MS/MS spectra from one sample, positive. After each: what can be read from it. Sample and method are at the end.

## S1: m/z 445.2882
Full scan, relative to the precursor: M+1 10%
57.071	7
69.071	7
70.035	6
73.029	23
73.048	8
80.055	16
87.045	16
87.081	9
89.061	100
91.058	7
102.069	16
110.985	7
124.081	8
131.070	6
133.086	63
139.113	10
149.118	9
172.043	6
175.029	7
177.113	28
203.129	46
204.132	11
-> Not annotated. Observed at 39.2 min. Energy setting: 30.

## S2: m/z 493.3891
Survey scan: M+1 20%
67.055	32	C5H7+
69.071	8	C5H9+
81.071	22	C6H9+
83.086	23	C6H11+
85.066	10	C5H9O+
95.086	25	C7H11+
105.892	9
109.102	100	C8H13+
117.092	16	C6H13O2+
121.000	10
132.046	12
173.118	19	C9H17O3+
356.438	11
416.006	11
493.388	17	C30H53O5+ (precursor)
-> Ion formula probably C30H53O5+. Estimated probability 0.65. Observed at 40.0 min. Energy setting: 30.

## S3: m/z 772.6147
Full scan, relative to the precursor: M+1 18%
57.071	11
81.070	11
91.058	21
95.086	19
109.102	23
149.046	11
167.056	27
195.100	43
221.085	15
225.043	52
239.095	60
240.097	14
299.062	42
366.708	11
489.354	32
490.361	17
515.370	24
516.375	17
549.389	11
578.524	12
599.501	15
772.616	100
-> Ion formula probably C40H86NO12+. This spectrum alone may not be enough to confirm it. Observed at 39.9 min. Energy setting: 30.

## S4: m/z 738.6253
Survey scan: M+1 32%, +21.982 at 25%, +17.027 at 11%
54.043	8
67.055	10	C5H7+
69.071	13	C5H9+
71.086	14	C5H11+
81.071	100	C6H9+
85.102	12	C6H13+
95.086	15	C7H11+
99.081	14	C6H11O+
109.102	11	C8H13+
161.963	11
168.936	12
295.093	12
338.205	11
407.004	17
439.342	46	C26H47O5+
457.052	11
461.672	12
465.358	30	C28H49O5+
577.518	36
580.830	13
-> Ion formula probably C44H84NO7+. Observed at 39.1 min. Energy setting: 30.

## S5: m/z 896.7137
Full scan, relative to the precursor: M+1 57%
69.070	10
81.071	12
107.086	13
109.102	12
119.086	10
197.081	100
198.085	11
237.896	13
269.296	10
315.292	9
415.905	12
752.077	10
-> Not annotated. Observed at 39.7 min. Energy setting: 30.

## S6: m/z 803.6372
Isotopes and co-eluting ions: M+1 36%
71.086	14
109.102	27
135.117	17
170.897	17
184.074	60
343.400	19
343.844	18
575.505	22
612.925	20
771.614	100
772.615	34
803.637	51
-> Mass differences fit CH4O to 771.614. Observed at 39.7 min. Energy setting: 30.

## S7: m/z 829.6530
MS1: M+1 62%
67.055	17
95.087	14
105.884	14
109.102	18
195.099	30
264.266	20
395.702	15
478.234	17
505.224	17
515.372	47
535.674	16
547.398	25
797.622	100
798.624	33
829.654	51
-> Ion formula C49H90NaO8+; adduct and structure open. Another ion of the same compound would help confirm this. Observed at 40.1 min. Energy setting: 30.

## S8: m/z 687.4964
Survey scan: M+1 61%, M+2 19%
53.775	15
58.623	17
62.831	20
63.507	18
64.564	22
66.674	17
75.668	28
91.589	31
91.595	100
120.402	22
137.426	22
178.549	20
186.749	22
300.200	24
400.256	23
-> Ion formula C40H72KO6+; adduct and structure open. Another ion of the same compound would help confirm this. Some main peaks are unassigned, so the spectrum may be mixed. Observed at 39.9 min. Energy setting: 30.

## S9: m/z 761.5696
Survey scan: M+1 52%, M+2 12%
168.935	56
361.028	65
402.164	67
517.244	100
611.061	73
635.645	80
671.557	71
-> Ion formula probably C44H82KO7+. Another ion of the same compound would help confirm this. Some main peaks are unassigned, so the spectrum may be mixed. Observed at 39.6 min. Energy setting: 30.

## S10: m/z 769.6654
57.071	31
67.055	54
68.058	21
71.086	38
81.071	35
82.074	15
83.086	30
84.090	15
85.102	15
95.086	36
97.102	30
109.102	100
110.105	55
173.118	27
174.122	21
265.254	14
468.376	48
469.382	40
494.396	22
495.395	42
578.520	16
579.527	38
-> Unknown. Observed at 40.0 min. Energy setting: 30.

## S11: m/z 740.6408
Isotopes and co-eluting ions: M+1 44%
57.071	34	C4H9+
67.055	32	C5H7+
69.071	9	C5H9+
71.086	39	C5H11+
81.070	18	C6H9+
83.086	14	C6H11+
85.102	17	C6H13+
95.086	35	C7H11+
97.102	8	C7H13+
109.102	83	C8H13+
110.105	8
111.118	7	C8H15+
123.117	12	C9H15+
155.107	16	C9H15O2+
173.118	36	C9H17O3+
439.345	22
467.374	100	C28H51O5+
468.379	16
495.409	11
551.506	40	C35H67O4+ (C9H19NO3 lost)
552.507	21
666.583	8
-> Ion formula probably C44H86NO7+. Observed at 39.7 min. Energy setting: 30.

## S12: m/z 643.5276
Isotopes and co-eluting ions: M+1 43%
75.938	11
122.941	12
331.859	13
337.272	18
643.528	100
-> Likely inorganic or metal-containing ion. Estimated probability 0.65. Observed at 39.2 min. Energy setting: 30.

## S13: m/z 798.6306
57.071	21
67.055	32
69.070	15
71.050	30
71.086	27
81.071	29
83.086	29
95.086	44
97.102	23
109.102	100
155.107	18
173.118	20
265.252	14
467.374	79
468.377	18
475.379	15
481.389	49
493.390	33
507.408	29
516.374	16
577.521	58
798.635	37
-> No confident match or formula. The spectrum may be mixed. Observed at 39.8 min. Energy setting: 30.

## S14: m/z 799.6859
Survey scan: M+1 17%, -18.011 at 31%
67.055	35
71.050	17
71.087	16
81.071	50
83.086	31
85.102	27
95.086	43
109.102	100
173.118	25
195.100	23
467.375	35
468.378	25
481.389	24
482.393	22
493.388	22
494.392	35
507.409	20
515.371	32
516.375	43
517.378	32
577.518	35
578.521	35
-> Unassigned. Observed at 40.0 min. Energy setting: 30.

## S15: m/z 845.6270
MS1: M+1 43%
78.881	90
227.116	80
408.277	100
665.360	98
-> Ion formula probably C49H90KO8+. Another ion of the same compound would help confirm this. Some main peaks are unassigned, so the spectrum may be mixed. Observed at 39.6 min. Energy setting: 30.

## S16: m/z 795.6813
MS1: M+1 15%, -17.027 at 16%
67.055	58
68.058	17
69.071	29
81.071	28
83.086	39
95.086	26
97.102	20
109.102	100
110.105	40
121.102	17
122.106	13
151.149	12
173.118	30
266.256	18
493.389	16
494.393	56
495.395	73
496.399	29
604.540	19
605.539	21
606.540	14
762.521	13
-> Unassigned. Observed at 40.0 min. Energy setting: 30.

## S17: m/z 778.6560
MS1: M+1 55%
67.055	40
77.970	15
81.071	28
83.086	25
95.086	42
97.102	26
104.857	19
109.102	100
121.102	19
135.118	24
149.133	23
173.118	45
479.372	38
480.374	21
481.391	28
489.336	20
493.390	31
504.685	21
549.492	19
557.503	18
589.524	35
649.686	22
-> Unknown. Observed at 39.2 min. Energy setting: 30.

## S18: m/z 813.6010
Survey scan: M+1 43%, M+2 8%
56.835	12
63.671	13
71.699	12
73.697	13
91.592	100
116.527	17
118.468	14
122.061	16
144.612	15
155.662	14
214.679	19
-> Ion formula probably C48H86KO7+. Another ion of the same compound would help confirm this. Some main peaks are unassigned, so the spectrum may be mixed. Observed at 39.6 min. Energy setting: 30.

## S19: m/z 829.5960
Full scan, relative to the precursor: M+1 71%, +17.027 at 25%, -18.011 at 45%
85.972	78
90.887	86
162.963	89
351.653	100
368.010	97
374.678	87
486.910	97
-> Ion formula probably C48H86KO8+. Another ion of the same compound would help confirm this. Some main peaks are unassigned, so the spectrum may be mixed. Observed at 39.3 min. Energy setting: 30.

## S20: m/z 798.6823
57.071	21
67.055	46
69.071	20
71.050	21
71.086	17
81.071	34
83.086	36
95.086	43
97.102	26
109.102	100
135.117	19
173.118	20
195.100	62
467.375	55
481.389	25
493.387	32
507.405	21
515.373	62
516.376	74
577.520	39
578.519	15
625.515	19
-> No annotation. The spectrum may be mixed. Observed at 40.0 min. Energy setting: 30.

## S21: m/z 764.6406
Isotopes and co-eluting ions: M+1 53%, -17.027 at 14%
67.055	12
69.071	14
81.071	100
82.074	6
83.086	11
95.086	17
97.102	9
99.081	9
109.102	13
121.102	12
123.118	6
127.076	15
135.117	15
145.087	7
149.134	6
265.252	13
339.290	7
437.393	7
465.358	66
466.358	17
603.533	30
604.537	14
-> No annotation. Observed at 39.4 min. Energy setting: 30.

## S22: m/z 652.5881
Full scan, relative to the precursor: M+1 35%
56.910	9
67.055	15	C5H7+
85.066	100	C5H9O+
89.060	19
95.086	16	C7H11+
131.074	11
133.086	13
282.791	10
337.274	12	C21H37O3+
355.320	28
483.001	11
486.964	11
562.948	11
-> Ion formula probably C40H78NO5+. Observed at 39.6 min. Energy setting: 30.

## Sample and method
Organism listed for the study: Reticulitermes speratus
Instrument: Q Exactive
Sample metadata: organism: Reticulitermes speratus; tissue: Secondary queen midgut content; isolate: SQMC_MT552
